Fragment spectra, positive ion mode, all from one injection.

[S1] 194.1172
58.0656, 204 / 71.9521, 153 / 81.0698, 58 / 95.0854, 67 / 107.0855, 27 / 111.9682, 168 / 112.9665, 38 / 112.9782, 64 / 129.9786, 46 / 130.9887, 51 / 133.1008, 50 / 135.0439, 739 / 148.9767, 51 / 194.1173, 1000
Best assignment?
Ion C11H16NO2+, likely [M]+ of C11H16NO2; structure open. tR 311 s.
Fragment ions: 194.1173 = C11H16NO2+ precursor; 135.0439 = C8H7O2+ (loss of C3H9N); 133.1008 = C10H13+ (loss of CH3NO2); 95.0854 = C7H11+ (loss of C4H5NO2); 81.0698 = C6H9+ (loss of C5H7NO2); 58.0656 = C3H8N+ (loss of C8H8O2)
Structure candidates for C11H16NO2 [M]+, most likely first: (4-carboxyphenyl)methyl-trimethylazanium, C[N+](C)(C)Cc1ccc(C(=O)O)cc1 (48%); (3-carboxyphenyl)methyl-trimethylazanium, C[N+](C)(C)Cc1cccc(C(=O)O)c1 (3%); other (49%)

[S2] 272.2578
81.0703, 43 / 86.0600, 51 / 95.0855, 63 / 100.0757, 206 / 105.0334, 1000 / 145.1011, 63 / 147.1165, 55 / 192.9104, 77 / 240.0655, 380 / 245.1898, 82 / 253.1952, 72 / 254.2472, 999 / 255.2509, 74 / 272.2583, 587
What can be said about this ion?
Ion C16H34NO2+, likely [M+H]+ of C16H33NO2; structure open. tR 312 s.

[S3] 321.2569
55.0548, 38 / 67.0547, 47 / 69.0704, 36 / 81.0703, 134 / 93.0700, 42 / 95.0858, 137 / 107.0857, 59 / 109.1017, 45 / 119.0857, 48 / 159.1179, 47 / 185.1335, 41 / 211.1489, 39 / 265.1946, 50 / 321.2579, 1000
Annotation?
Tentative composition C24H33+. This scan alone may not settle the call. tR 309 s.
Fragment ions: 321.2579 = C24H33+ precursor; 265.1946 = C20H25+ (loss of C4H8); 211.1489 = C16H19+ (loss of C8H14); 119.0857 = C9H11+; 109.1017 = C8H13+; 107.0857 = C8H11+; 95.0858 = C7H11+; 93.0700 = C7H9+; 81.0703 = C6H9+; 69.0704 = C5H9+; 67.0547 = C5H7+; 55.0548 = C4H7+
Structure candidates for C24H36O2 [M+H-2H2O]+, most likely first: CC12CCC(O)CC1=CC(O)C1C2CCC2(C)C(C3=CCCC3)CCC12 (26%); CC#CC(C)(O)C1CCC2C3CC=C4CC(O)CCC4(C)C3CCC21C (5%); CC12CCC(C3=CCCC3)CC1=CC(O)C1C2CCC2(C)C(O)CCC12 (5%); C=CCC1(O)CC2C3CC=C4CC(O)CCC4(C)C3CCC2(C)C1=CC (3%); other (61%)

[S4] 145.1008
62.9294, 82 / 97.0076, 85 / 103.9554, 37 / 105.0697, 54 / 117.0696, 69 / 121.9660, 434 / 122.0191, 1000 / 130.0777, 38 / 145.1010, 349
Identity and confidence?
The ion is C11H13+. This scan alone may not settle the call. Much of the strong signal is not assigned to this ion. tR 304 s.

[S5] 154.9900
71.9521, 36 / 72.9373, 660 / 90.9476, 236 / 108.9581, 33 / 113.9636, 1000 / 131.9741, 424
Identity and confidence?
Likely inorganic or metal-containing ion. tR 300 s.

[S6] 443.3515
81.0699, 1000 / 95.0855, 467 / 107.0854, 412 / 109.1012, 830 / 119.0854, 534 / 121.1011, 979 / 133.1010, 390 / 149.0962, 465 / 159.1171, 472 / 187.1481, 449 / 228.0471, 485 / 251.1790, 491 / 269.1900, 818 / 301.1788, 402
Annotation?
Ion C29H47O3+, likely [M+H]+ of C29H46O3; structure open. tR 302 s.
Fragment ions: 301.1788 = C19H25O3+ (loss of C10H22); 269.1900 = C19H25O+ (loss of C10H22O2); 187.1481 = C14H19+; 159.1171 = C12H15+; 149.0962 = C10H13O+; 133.1010 = C10H13+; 121.1011 = C9H13+; 119.0854 = C9H11+; 109.1012 = C8H13+; 107.0854 = C8H11+; 95.0855 = C7H11+; 81.0699 = C6H9+
Structure candidates for C29H46O3 [M+H]+, most likely first: C=C1C(=CC=C2CCCC3(C)C2CCC3C(C)C=CCCCC(C)(C)O)CC(O)CC1O (9%); C=C1C(=CC=C2CCCC3(C)C2CCC3C(C)C=CC(O)CCC(C)C)CC(O)CC1O (6%); other (85%)

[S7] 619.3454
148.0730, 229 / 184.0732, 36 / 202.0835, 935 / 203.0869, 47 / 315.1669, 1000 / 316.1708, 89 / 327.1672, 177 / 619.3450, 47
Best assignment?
[M+Na]+ of C33H48N4O6, probably Stercobilinogen, CCC1C(=O)NC(Cc2[nH]c(Cc3[nH]c(CC4NC(=O)C(C)C4CC)c(C)c3CCC(=O)O)c(CCC(=O)O)c2C)C1C. tR 310 s.
Fragment ions: 619.3450 = C33H48N4NaO6+ precursor; 202.0835 = C10H13NNaO2+; 148.0730 = C7H11NNaO+
Structure candidates for C33H48N4O6 [M+Na]+, most likely first: Stercobilinogen, CCC1C(=O)NC(Cc2[nH]c(Cc3[nH]c(CC4NC(=O)C(C)C4CC)c(C)c3CCC(=O)O)c(CCC(=O)O)c2C)C1C (77%); other (23%)

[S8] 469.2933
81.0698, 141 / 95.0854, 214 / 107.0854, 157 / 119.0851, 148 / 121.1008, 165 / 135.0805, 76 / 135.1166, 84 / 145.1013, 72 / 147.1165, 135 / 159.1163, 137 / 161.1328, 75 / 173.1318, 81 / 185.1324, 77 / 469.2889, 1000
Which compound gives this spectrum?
Ranked ion formulas (unconfirmed): C29H41O5+ (92% of fragment height). Under C29H41O5+: fragment formulas: 185.1324 C14H17+, 173.1318 C13H17+, 161.1328 C12H17+, 159.1163 C12H15+, 147.1165 C11H15+, 145.1013 C11H13+, 135.1166 C10H15+, 135.0805 C9H11O+, 121.1008 C9H13+, 119.0851 C9H11+, 107.0854 C8H11+, 95.0854 C7H11+, 81.0698 C6H9+. tR 311 s.

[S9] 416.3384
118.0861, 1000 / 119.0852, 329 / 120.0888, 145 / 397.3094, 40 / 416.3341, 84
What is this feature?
By mass alone: 119.0852 C9H11+, 118.0861 C5H12NO2+. tR 312 s.

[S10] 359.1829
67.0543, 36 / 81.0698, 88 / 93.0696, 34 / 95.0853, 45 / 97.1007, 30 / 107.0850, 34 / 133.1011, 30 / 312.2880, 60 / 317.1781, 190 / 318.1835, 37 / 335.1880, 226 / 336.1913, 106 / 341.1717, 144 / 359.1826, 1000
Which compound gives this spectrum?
Tentative composition C19H28NaO5+. tR 297 s.

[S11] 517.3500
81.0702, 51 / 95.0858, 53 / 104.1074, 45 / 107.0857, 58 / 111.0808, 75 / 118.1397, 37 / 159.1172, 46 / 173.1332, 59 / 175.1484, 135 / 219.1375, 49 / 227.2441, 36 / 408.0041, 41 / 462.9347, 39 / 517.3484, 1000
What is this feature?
By mass alone: 159.1172 C12H15+, 111.0808 C7H11O+, 107.0857 C8H11+, 104.1074 C5H14NO+, 95.0858 C7H11+, 81.0702 C6H9+. Commonly read as 104.1074 (choline), though other structures fit. tR 305 s.

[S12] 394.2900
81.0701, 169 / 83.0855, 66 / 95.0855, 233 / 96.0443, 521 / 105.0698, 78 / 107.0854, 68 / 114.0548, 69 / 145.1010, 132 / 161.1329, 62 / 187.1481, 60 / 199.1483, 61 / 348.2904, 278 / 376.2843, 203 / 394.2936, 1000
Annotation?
By mass alone: 161.1329 C12H17+, 145.1010 C11H13+, 114.0548 C5H8NO2+, 107.0854 C8H11+, 105.0698 C8H9+, 96.0443 C5H6NO+, 95.0855 C7H11+, 83.0855 C6H11+, 81.0701 C6H9+. tR 302 s.

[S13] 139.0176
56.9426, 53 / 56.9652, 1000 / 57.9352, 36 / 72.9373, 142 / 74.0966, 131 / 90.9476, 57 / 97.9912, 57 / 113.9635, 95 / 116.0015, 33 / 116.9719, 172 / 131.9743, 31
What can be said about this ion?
Likely inorganic or metal-containing ion. tR 301 s.

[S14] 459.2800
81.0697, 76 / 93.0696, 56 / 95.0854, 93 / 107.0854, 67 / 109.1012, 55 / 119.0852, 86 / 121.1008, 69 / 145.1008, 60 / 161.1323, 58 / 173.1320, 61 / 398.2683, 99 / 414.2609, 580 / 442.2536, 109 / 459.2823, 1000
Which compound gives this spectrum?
Ion C24H40N2NaO5+, likely [M+Na]+ of C24H40N2O5; structure open. tR 298 s.
Fragment ions: 459.2823 = C24H40N2NaO5+ precursor; 414.2609 = C23H37NNaO4+ (loss of CH3NO); 173.1320 = C13H17+; 161.1323 = C12H17+; 145.1008 = C11H13+; 121.1008 = C9H13+; 119.0852 = C9H11+; 109.1012 = C8H13+; 107.0854 = C8H11+; 95.0854 = C7H11+; 93.0696 = C7H9+; 81.0697 = C6H9+

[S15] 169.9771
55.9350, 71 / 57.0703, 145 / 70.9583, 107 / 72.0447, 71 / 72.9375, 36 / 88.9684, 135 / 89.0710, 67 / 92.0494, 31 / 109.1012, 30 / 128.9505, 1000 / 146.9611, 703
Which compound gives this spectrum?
Likely inorganic or metal-containing ion. tR 306 s.

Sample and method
Organism: Mus musculus
Instrument: Q Exactive
Preparation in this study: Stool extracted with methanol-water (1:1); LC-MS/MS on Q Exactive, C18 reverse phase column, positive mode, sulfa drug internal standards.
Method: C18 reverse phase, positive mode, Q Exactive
Latitude and longitude as deposited: 42.06 N, 87.67 W
Sleep: ad libitum
Time: pre sleep deprivation
Material: stool
Extract: methanol-water (1:1)
Strain: C57BL/6N
Treatment: BBS (control)
Title: ONR Primary - Stool
Accession: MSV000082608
